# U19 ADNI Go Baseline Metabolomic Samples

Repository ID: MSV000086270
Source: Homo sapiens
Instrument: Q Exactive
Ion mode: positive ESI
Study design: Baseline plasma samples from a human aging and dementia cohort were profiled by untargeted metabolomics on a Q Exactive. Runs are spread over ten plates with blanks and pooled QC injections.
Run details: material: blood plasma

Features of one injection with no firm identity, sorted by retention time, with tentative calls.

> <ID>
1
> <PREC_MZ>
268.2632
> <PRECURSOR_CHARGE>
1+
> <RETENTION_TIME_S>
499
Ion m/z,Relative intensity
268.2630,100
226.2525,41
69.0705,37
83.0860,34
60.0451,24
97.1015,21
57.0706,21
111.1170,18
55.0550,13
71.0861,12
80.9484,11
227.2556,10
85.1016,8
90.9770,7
Tentative composition C17H34NO+.
Fragment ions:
m/z 268.2630 precursor
m/z 226.2525 C15H32N+
m/z 111.1170 C8H15+
m/z 97.1015 C7H13+
m/z 85.1016 C6H13+
m/z 83.0860 C6H11+
m/z 71.0861 C5H11+
m/z 69.0705 C5H9+
m/z 60.0451 C2H6NO+
m/z 57.0706 C4H9+
m/z 55.0550 C4H7+

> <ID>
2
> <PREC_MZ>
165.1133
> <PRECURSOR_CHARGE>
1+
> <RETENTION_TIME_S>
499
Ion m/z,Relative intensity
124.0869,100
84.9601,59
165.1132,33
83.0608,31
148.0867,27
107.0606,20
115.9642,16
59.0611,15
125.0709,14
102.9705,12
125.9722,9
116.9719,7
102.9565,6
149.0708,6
Tentative composition C8H13N4+.
Fragment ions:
m/z 165.1132 precursor
m/z 148.0867 C8H10N3+
m/z 124.0869 C6H10N3+
m/z 107.0606 C6H7N2+
m/z 83.0608 C4H7N2+
m/z 59.0611 C2H7N2+

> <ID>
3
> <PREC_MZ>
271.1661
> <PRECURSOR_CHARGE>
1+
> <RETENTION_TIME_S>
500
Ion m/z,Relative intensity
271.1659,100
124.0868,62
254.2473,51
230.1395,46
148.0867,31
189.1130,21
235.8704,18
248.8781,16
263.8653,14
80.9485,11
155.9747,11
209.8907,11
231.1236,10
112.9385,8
Composition C14H19N6+; not identified further. This ion alone may not settle the call.
